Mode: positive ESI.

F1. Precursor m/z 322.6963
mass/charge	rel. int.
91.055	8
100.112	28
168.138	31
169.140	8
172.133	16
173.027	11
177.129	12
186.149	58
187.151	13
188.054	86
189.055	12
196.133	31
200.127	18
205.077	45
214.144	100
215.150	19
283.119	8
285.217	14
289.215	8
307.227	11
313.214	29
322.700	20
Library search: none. Formula: undetermined. Low-mass fragments fit 100.112 C6H14N+, 91.055 C7H7+. Elutes at 3.4 min.

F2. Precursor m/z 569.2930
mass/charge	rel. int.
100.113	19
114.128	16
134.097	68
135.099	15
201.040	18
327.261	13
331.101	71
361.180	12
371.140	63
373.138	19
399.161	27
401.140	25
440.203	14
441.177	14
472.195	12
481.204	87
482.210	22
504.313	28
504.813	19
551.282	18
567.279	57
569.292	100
Ion formula probably C27H46NaO11+. This ion alone may not settle the call. Elutes at 3.4 min.

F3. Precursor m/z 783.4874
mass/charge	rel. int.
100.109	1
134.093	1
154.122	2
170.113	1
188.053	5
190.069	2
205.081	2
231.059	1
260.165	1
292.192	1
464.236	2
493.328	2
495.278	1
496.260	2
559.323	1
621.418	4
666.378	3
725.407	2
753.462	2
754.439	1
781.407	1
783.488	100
Likely formula C41H68N4O9 ([M+Na]+, ion C41H68N4NaO9+). Class: Peptidomimetics. This ion alone may not settle the call. Elutes at 3.4 min.
Assigned peaks: 154.122 C9H16NO+; 188.053 C5H11NNaO5+; 190.069 C5H13NNaO5+; 205.081 C7H13N2O5+; 260.165 C16H22NO2+; 292.192 C17H26NO3+; 496.260 C22H39N3NaO8+; 725.407 C37H58N4NaO9+ loss of C4H10; 783.488 C41H68N4NaO9+ precursor

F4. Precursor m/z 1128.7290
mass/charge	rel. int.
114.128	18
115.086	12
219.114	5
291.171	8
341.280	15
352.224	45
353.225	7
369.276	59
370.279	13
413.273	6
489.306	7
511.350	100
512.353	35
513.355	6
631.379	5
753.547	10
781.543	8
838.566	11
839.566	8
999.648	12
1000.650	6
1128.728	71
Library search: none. Formula: undetermined. Low-mass fragments fit 115.086 C5H11N2O+, 114.128 C7H16N+. Elutes at 3.4 min.

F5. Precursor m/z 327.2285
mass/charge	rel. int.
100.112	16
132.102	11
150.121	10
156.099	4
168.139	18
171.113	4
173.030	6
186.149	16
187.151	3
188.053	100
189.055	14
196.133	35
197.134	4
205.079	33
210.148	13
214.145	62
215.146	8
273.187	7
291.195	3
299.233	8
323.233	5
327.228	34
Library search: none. Formula: undetermined. Low-mass fragments fit 168.139 C10H18NO+, 100.112 C6H14N+. Elutes at 3.5 min.

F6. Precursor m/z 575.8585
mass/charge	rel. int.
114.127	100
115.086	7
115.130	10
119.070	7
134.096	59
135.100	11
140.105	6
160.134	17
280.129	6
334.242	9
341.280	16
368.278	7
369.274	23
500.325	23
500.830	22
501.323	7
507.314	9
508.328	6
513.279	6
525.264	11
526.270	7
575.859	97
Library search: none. Formula: undetermined. Low-mass fragments fit 134.096 C9H12N+, 119.070 C5H11O3+, 115.086 C5H11N2O+, 114.127 C7H16N+. Elutes at 3.5 min.

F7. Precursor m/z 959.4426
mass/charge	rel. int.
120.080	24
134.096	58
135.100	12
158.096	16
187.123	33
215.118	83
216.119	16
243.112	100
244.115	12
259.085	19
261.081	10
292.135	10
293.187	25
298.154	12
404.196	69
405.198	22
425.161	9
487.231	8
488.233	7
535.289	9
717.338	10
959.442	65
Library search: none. Formula: undetermined. Low-mass fragments fit 158.096 C11H12N+, 134.096 C9H12N+, 120.080 C8H10N+. Possible markers: 120.080 (phenylalanine immonium). Elutes at 3.5 min.

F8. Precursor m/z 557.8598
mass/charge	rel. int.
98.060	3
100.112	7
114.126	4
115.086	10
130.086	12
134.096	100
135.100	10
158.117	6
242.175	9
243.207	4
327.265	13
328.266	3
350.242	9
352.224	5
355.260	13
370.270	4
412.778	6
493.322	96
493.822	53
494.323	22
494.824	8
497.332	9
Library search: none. Formula: undetermined. Low-mass fragments fit 134.096 C9H12N+, 115.086 C5H11N2O+, 100.112 C6H14N+. Elutes at 3.5 min.

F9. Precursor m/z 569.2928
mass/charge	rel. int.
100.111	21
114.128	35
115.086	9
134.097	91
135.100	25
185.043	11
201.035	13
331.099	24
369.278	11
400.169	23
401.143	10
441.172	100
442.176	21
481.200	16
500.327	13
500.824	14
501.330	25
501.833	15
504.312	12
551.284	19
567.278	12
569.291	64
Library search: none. Formula: undetermined. Neutral losses: H2O to 551.284. Low-mass fragments fit 134.097 C9H12N+, 115.086 C5H11N2O+, 114.128 C7H16N+, 100.111 C6H14N+. Elutes at 3.5 min.

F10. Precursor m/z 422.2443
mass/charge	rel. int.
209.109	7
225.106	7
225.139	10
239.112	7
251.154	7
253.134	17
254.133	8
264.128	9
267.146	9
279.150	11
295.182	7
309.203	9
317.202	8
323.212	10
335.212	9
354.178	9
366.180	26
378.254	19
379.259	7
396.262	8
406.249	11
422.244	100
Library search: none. Formula: undetermined. Neutral losses: CO2 to 378.254, C4H8 to 366.180. Elutes at 3.5 min.

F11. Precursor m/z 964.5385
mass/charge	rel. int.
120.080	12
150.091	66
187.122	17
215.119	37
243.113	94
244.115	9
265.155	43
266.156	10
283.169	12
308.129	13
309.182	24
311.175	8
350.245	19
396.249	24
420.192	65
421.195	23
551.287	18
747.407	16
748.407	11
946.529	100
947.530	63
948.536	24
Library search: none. Formula: undetermined. Neutral losses: H2O to 946.529. Low-mass fragments fit 120.080 C8H10N+. Elutes at 3.5 min.

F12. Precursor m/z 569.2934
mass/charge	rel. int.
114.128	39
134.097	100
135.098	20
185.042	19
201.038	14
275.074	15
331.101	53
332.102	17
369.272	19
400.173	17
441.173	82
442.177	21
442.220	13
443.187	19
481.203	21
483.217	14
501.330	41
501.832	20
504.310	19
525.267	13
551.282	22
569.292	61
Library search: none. Formula: undetermined. Neutral losses: H2O to 551.282. Low-mass fragments fit 134.097 C9H12N+, 114.128 C7H16N+. Elutes at 3.5 min.

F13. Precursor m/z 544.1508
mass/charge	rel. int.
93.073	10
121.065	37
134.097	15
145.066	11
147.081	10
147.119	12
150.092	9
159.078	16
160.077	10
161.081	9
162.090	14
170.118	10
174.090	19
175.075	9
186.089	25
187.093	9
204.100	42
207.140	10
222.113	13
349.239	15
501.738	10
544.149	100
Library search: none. Formula: undetermined. Low-mass fragments fit 170.118 C9H16NO2+, 150.092 C9H12NO+, 134.097 C9H12N+. Elutes at 3.6 min.

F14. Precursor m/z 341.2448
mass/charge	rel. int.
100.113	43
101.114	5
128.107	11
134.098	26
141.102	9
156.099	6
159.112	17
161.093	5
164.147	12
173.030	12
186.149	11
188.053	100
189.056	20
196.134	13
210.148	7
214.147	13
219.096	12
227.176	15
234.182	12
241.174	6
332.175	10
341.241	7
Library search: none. Formula: undetermined. Low-mass fragments fit 128.107 C7H14NO+, 100.113 C6H14N+. Elutes at 3.6 min.

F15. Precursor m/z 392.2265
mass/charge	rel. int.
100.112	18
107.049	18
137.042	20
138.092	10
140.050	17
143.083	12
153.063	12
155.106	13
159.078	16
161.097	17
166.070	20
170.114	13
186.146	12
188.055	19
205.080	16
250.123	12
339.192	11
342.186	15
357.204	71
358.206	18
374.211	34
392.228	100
Ion formula probably C22H34NO3S+. This scan alone may not settle the call. Elutes at 3.7 min.

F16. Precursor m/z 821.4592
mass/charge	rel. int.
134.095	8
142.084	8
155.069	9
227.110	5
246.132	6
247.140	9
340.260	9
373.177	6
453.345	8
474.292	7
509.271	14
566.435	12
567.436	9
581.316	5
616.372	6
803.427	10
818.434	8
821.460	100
Ion formula probably C42H66N6NaO7S+. This ion alone may not settle the call. Elutes at 3.7 min.
Assigned peaks: 134.095 C9H12N+; 142.084 C5H13NNaO2+; 247.140 C9H19N4O4+; 821.460 C42H66N6NaO7S+ precursor

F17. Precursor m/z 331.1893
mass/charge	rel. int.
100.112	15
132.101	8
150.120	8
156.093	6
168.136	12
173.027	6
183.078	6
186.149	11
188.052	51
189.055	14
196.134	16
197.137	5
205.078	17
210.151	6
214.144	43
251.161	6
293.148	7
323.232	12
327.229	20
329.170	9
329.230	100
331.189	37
Ion formula probably C18H28NaO4+. This scan alone may not settle the call. Some main peaks are unassigned, so the spectrum may be mixed. Elutes at 3.8 min.

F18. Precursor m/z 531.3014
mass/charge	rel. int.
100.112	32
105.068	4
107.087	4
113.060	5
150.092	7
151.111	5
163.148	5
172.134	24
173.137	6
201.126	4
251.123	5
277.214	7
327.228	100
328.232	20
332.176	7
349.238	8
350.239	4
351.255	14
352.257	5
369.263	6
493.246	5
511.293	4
Ion formula probably C28H43N4O4S+. Elutes at 3.8 min.
Assigned peaks: 100.112 C6H14N+; 113.060 C6H9O2+; 151.111 C10H15O+; 163.148 C12H19+; 172.134 C9H18NO2+; 201.126 C14H17O+; 277.214 C13H29N2O4+; 327.228 C17H31N2O4+; 369.263 C22H33N4O+ loss of C6H10O3S

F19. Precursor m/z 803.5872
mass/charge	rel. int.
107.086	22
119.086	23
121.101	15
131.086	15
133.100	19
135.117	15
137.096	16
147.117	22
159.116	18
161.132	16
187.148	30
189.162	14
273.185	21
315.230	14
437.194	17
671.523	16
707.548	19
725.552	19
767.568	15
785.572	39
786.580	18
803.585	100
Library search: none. Formula: undetermined. Neutral losses: H2O to 785.572, 2 H2O to 767.568. Low-mass fragments fit 159.116 C12H15+, 147.117 C11H15+, 135.117 C10H15+, 131.086 C10H11+, 121.101 C9H13+, 119.086 C9H11+, 107.086 C8H11+. Elutes at 3.8 min.

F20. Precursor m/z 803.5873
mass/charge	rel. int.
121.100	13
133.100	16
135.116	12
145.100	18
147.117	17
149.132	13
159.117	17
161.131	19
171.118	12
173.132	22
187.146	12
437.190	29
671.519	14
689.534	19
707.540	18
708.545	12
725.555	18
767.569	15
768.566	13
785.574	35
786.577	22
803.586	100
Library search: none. Formula: undetermined. Neutral losses: H2O to 785.574. Low-mass fragments fit 173.132 C13H17+, 159.117 C12H15+, 149.132 C11H17+, 147.117 C11H15+, 135.116 C10H15+. Elutes at 3.9 min.

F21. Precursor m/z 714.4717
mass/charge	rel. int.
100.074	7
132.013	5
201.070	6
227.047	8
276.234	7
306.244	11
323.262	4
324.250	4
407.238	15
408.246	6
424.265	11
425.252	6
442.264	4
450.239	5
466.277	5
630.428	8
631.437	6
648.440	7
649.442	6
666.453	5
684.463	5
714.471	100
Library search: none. Formula: undetermined. Neutral losses: CH2O to 684.463. Elutes at 3.9 min.

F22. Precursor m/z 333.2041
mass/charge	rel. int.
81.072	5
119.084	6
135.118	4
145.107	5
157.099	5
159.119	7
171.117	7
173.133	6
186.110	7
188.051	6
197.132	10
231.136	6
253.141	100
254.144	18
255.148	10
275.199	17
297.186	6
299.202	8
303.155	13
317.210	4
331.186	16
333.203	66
Ion formula probably C18H30NaO4+. Class: Fatty Acyls. Elutes at 3.9 min.
Assigned peaks: 171.117 C13H15+ loss of C5H15NaO4; 173.133 C13H17+ loss of C5H13NaO4; 197.132 C15H17+ loss of C3H13NaO4; 253.141 C12H22NaO4+ loss of C6H8; 303.155 C16H24NaO4+ loss of C2H6; 333.203 C18H30NaO4+ precursor

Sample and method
Organism or sample type: Cyanobacteria
Acquired on: maXis
Dataset: Cyanobacteria Plate 32 33 34
